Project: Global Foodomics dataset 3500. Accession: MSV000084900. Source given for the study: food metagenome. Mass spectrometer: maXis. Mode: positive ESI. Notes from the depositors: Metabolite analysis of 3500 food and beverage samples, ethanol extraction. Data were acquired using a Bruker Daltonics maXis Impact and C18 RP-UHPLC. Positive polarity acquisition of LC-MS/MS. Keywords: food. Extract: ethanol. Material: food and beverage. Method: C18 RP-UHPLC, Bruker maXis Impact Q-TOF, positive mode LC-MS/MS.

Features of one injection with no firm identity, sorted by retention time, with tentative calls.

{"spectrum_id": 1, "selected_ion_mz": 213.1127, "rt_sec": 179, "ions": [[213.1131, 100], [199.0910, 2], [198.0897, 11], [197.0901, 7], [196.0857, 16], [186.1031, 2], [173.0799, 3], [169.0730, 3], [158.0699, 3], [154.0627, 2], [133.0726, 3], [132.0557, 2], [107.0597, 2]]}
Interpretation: C12H13N4+; most likely C12H12N4 as [M+H]+. No structure assigned. This scan alone may not settle the call. Confidence 0.93.
Peaks: 213.1131 C12H13N4+ (precursor); 198.0897 C11H10N4+•; 196.0857 C12H10N3+; 158.0699 C9H8N3+; 132.0557 C7H6N3+; 107.0597 C6H7N2+
Candidates for C12H12N4 [M+H]+, with the chance of each: Cc1cc2ncccc2c2nc(N)n(C)c12, p=0.42; not listed, p=0.58

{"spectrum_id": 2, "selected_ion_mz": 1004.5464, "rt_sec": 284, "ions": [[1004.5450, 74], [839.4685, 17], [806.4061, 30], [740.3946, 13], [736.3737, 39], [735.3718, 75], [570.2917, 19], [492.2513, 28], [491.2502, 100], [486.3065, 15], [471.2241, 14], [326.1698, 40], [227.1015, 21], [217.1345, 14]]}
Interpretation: Best ion formula, uncertain: C51H74N9O12+. Confidence 0.58.

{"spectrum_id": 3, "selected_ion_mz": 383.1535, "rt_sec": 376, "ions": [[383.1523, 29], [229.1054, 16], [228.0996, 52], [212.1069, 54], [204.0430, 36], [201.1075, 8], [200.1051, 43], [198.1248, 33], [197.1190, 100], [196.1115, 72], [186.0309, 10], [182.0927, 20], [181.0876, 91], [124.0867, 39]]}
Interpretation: Best ion formula, uncertain: C20H23N4O2S+. Likely class: Benzene and substituted derivatives. Confidence 0.78.
Peaks: 383.1523 C20H23N4O2S+ (precursor); 228.0996 C14H14NO2+; 212.1069 C9H16N4S+•; 200.1051 C13H14NO+; 197.1190 C14H15N+•; 196.1115 C14H14N+; 186.0309 C6H8N3O2S+; 124.0867 C6H10N3+

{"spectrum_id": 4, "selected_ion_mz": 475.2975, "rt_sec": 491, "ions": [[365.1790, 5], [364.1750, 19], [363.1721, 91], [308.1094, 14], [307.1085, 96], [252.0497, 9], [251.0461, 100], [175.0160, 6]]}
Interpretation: C28H44O4P+; most likely C28H43O4P as [M+H]+. No structure assigned. Likely class: Organic phosphoric acids and derivatives. Confidence 0.90.
Peaks: 307.1085 C16H20O4P+
Candidates for C28H43O4P [M+H]+, with the chance of each: bis(2,4-ditert-butylphenyl) hydrogen phosphate, CC(C)(C)c1ccc(OP(=O)(O)Oc2ccc(C(C)(C)C)cc2C(C)(C)C)c(C(C)(C)C)c1, p=0.30; bis(2,6-ditert-butylphenyl) hydrogen phosphate, CC(C)(C)c1cccc(C(C)(C)C)c1OP(=O)(O)Oc1c(C(C)(C)C)cccc1C(C)(C)C, p=0.07; CC(C)(C)CC(C)(C)c1ccc(OP(=O)(O)Oc2ccc(C(C)(C)CC(C)(C)C)cc2)cc1, p=0.04; bis(3,5-ditert-butylphenyl) hydrogen phosphate, CC(C)(C)c1cc(OP(=O)(O)Oc2cc(C(C)(C)C)cc(C(C)(C)C)c2)cc(C(C)(C)C)c1, p=0.03; not listed, p=0.56

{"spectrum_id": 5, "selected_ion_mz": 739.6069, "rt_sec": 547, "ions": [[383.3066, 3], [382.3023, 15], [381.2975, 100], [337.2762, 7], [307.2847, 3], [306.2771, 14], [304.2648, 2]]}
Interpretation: Best ion formula, uncertain: C42H84NaO8+. Confidence 0.88.
Peaks: 381.2975 C23H41O4+

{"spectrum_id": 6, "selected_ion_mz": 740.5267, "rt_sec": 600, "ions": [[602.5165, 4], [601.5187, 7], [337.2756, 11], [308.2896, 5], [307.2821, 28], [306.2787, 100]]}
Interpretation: Tentatively LNAPE 18:2/N-18:2, CCCCCC=CCC=CCCCCCCCC(=O)NCCOP(=O)(O)OCC(O)COC(=O)CCCCCCCC=CCC=CCCCCC or a related isomer (C41H74NO8P, [M+H]+). Likely class: Glycerophospholipids. Confidence 0.63.
Peaks: 337.2756 C24H35N+•; 306.2787 C20H36NO+
Candidates for C41H74NO8P [M+H]+, with the chance of each: LNAPE 18:2/N-18:2, CCCCCC=CCC=CCCCCCCCC(=O)NCCOP(=O)(O)OCC(O)COC(=O)CCCCCCCC=CCC=CCCCCC, p=0.63; not listed, p=0.37

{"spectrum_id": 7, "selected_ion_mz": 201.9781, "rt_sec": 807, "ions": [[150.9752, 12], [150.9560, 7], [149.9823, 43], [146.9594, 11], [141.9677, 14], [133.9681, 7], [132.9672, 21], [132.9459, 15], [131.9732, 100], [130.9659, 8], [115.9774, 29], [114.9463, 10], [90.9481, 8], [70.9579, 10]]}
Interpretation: Reads as inorganic or metal-containing ion. Confidence 0.80.
